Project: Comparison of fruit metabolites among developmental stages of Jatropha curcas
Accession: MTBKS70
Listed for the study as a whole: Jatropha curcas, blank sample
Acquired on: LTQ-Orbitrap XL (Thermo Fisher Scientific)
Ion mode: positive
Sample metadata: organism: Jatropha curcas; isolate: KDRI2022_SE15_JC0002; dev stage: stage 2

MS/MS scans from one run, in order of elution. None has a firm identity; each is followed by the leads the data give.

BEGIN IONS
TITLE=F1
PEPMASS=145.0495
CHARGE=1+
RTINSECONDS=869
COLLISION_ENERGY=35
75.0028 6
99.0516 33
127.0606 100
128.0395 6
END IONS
Best ion formula, uncertain: C6H9O4+. This scan alone may not settle the call. Much of the strong signal is not assigned to this ion.

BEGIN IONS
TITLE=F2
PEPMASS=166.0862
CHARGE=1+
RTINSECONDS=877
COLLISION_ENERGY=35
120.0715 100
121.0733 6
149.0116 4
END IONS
Best ion formula, uncertain: C9H12NO2+. This scan alone may not settle the call. Much of the strong signal is not assigned to this ion.

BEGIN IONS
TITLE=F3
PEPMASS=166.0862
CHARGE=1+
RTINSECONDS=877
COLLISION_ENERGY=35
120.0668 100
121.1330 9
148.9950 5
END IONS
The ion is C9H12NO2+. This scan alone may not settle the call. Much of the strong signal is not assigned to this ion.

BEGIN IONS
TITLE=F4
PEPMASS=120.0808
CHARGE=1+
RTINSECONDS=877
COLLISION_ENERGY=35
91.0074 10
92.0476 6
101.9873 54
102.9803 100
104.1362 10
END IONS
The ion is C8H10N+. Possibly formed in the source. Much of the strong signal is not assigned to this ion.

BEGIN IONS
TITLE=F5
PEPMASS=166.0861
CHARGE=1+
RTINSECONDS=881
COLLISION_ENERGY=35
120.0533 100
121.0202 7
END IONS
Best ion formula, uncertain: C9H12NO2+. Much of the strong signal is not assigned to this ion.

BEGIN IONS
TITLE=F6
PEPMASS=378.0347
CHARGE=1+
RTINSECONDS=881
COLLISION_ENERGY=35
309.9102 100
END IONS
Likely inorganic or metal-containing ion. This scan alone may not settle the call.

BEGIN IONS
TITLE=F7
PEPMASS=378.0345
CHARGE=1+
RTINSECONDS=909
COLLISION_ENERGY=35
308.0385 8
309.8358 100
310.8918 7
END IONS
Likely inorganic or metal-containing ion. This scan alone may not settle the call.

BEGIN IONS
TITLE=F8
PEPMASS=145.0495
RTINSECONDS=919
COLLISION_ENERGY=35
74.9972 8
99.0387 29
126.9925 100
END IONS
Best ion formula, uncertain: C6H9O4+. This scan alone may not settle the call. Much of the strong signal is not assigned to this ion.

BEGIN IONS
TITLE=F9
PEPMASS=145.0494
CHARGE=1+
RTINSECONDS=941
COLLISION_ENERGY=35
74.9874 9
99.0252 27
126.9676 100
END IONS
Best ion formula, uncertain: C6H9O4+. Much of the strong signal is not assigned to this ion.

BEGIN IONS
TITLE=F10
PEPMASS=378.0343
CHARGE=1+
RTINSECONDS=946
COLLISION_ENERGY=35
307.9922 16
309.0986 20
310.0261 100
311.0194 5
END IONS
Likely inorganic or metal-containing ion. This scan alone may not settle the call.

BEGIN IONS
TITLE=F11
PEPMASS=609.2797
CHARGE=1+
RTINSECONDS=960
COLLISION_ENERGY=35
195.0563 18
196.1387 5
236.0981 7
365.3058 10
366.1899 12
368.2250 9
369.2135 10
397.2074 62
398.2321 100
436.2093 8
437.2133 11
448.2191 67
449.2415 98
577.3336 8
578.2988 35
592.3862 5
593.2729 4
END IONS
Tentatively Reserpine, COC(=O)C1C2CC3c4[nH]c5cc(OC)ccc5c4CCN3CC2CC(OC(=O)c2cc(OC)c(OC)c(OC)c2)C1OC (C33H40N2O9, [M+H]+). This scan alone may not settle the call.
Chance of each structure for C33H40N2O9 [M+H]+: 52% Reserpine, COC(=O)C1C2CC3c4[nH]c5cc(OC)ccc5c4CCN3CC2CC(OC(=O)c2cc(OC)c(OC)c(OC)c2)C1OC | 7% Methoserpidine, COC(=O)C1C2CC3c4[nH]c5ccc(OC)cc5c4CCN3CC2CC(OC(=O)c2cc(OC)c(OC)c(OC)c2)C1OC | 41% other
Peak assignments: m/z 195.0563 C12H7N2O+ | m/z 366.1899 C19H28NO6+ | m/z 398.2321 C24H32NO4+ | m/z 449.2415 C27H33N2O4+

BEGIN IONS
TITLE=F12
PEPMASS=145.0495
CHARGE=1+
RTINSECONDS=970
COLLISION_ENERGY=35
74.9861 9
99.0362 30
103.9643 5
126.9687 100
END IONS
Best ion formula, uncertain: C6H9O4+. This scan alone may not settle the call. Much of the strong signal is not assigned to this ion.

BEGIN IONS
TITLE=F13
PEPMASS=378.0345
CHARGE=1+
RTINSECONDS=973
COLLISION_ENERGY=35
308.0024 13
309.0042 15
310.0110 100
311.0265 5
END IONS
Likely inorganic or metal-containing ion. This scan alone may not settle the call.

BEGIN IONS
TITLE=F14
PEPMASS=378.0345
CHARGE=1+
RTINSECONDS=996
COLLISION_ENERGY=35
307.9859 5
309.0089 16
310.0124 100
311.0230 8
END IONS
Likely inorganic or metal-containing ion. This scan alone may not settle the call.

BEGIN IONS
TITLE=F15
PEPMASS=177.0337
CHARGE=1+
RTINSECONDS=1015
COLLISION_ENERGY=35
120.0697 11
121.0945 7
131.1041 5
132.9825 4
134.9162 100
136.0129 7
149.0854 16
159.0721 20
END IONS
Likely inorganic or metal-containing ion. This scan alone may not settle the call.

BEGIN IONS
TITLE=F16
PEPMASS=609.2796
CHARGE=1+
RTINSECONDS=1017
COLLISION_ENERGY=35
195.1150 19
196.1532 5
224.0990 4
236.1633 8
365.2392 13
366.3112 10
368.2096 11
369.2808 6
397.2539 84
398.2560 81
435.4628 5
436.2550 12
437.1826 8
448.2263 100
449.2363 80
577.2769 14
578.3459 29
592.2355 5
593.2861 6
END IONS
Best ion formula, uncertain: C33H41N2O9+. This scan alone may not settle the call.

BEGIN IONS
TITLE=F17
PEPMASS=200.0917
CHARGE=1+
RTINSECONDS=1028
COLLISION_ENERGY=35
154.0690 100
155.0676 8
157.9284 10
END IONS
The ion is C9H14NO4+. This scan alone may not settle the call. Much of the strong signal is not assigned to this ion.

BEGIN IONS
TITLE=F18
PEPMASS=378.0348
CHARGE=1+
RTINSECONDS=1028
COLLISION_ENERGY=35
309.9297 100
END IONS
Likely inorganic or metal-containing ion. This scan alone may not settle the call.

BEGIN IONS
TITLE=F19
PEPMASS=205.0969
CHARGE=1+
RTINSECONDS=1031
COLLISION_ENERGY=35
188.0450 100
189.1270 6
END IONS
Best ion formula, uncertain: C11H13N2O2+. This scan alone may not settle the call. Much of the strong signal is not assigned to this ion.
